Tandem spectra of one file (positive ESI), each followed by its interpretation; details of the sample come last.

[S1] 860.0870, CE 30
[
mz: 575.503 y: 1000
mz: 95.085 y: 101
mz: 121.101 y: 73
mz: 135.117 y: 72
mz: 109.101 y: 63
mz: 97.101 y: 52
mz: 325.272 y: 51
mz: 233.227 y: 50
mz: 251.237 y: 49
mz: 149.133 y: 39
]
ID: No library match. No formula scored well. By mass alone: 135.117 C10H15+, 121.101 C9H13+, 109.101 C8H13+, 97.101 C7H13+, 95.085 C7H11+. RT 1262 s.

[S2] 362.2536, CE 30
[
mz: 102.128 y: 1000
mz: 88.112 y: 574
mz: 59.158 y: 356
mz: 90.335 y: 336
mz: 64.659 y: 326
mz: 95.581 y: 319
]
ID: The ion is C18H36NO6+. This ion alone may not settle the call. RT 1265 s.
Peaks: m/z 88.112 C5H14N+ | m/z 102.128 C6H16N+

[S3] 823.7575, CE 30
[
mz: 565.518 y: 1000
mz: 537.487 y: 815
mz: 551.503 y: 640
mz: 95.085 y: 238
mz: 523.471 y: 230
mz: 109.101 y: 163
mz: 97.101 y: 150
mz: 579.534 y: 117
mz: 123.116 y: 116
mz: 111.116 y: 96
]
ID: Best ion formula, uncertain: C51H100NO6+. RT 1266 s.

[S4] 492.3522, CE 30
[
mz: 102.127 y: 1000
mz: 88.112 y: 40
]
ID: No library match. Candidate ion formulas, none certain: C25H50NO8+ (score 0.57, explains 74%). By mass alone: 102.127 C6H16N+. RT 1273 s.

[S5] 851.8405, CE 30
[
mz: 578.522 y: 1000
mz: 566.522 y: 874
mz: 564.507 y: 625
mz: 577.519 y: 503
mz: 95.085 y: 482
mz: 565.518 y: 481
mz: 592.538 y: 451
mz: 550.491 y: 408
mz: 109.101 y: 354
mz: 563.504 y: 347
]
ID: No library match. No formula scored well. By mass alone: 109.101 C8H13+, 95.085 C7H11+. RT 1273 s.

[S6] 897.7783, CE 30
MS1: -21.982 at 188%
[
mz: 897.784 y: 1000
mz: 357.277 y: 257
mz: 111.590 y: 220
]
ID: Best ion formula, uncertain: C56H104NaO6+. RT 1280 s.

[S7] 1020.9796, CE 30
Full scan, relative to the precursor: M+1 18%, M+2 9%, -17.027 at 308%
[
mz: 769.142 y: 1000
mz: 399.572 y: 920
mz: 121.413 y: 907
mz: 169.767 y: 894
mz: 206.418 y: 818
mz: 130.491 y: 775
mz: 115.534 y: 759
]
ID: Best ion formula, uncertain: C65H128NO6+. The selected precursor is its M+2 isotope peak. RT 1303 s.

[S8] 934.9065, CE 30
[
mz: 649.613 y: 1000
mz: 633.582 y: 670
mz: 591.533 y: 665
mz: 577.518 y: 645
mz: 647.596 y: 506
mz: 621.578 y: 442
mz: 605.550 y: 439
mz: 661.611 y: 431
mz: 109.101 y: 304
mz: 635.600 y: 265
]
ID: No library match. No formula scored well. By mass alone: 109.101 C8H13+. The spectrum may be mixed. RT 1306 s.

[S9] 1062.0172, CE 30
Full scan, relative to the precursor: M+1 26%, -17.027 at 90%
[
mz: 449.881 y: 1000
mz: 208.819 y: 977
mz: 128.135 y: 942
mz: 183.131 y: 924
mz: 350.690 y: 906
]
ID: The ion is C67H133N2O6+. This ion alone may not settle the call. Some main peaks are unassigned, so the spectrum may be mixed. RT 1341 s.

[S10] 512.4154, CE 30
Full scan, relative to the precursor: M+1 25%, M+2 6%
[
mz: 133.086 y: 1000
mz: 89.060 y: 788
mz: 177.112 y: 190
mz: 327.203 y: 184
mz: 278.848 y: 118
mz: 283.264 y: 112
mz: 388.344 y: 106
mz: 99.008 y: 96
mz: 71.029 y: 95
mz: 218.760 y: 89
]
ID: Best ion formula, uncertain: C26H58NO8+. This spectrum alone may not be enough to confirm it. RT 1431 s.
Peaks: m/z 89.060 C4H9O2+ | m/z 99.008 C4H3O3+ | m/z 133.086 C6H13O3+ | m/z 177.112 C8H17O4+
Structure candidates for C26H54O8 [M+NH4]+, most likely first: Dodecylheptaglycol, CCCCCCCCCCCCOCCOCCOCCOCCOCCOCCOCCO 0.44 | not listed 0.56

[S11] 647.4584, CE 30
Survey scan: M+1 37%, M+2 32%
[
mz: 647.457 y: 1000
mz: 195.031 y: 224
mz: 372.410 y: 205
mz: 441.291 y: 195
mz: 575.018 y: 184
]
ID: Best ion formula, uncertain: C42H64O3P+. RT 1556 s.

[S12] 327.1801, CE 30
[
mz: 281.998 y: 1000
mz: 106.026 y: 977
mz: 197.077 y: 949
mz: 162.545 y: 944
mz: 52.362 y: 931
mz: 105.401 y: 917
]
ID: Best ion formula, uncertain: C17H27O6+. This ion alone may not settle the call. Some main peaks are unassigned, so the spectrum may be mixed. The spectrum may be mixed. RT 1605 s.

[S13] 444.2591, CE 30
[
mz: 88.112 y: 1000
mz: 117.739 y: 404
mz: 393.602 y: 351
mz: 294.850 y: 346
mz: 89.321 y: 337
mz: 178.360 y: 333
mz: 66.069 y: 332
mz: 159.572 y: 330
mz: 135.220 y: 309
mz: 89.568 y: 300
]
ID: Best ion formula, uncertain: C22H38NO8+. Some main peaks are unassigned, so the spectrum may be mixed. The spectrum may be mixed. RT 1620 s.

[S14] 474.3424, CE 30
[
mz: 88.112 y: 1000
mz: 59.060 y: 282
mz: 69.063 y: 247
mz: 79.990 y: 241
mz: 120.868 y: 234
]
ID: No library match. No formula scored well. By mass alone: 88.112 C5H14N+, 59.060 C2H7N2+. The spectrum may be mixed. RT 1675 s.

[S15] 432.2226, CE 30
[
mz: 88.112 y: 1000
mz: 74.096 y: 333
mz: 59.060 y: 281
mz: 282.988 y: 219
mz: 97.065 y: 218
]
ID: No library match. No formula scored well. By mass alone: 97.065 C6H9O+, 88.112 C5H14N+, 74.096 C4H12N+, 59.060 C2H7N2+. The spectrum may be mixed. RT 1699 s.

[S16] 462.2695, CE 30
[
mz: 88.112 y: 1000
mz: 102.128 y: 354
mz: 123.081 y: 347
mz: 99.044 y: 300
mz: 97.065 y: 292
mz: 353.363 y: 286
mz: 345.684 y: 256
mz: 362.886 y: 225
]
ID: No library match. Candidate ion formulas, none certain: C22H40NO9+ (score 0.87, explains 68%). If C22H40NO9+: fragments: 123.081 C8H11O+, 99.044 C5H7O2+, 97.065 C6H9O+. The spectrum may be mixed. RT 1724 s.

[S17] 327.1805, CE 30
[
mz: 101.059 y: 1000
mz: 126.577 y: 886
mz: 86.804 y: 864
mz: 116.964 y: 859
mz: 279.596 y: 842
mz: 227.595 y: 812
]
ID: Best ion formula, uncertain: C17H27O6+. This ion alone may not settle the call. Some main peaks are unassigned, so the spectrum may be mixed. The spectrum may be mixed. RT 1734 s.

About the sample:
Source: Caenorhabditis elegans
MS platform: Thermo Orbitrap ID-X Tribrid
Run details: material: whole worms (day 1 adults); medium: NGM plates with OP50, 51 mM NaCl; time: day 1 adult; method: positive mode lipidomics, C18; genotype: osm-8(dr170) ptr-23(dr180) double mutant; sample source: C.Elegans tissue
Dataset: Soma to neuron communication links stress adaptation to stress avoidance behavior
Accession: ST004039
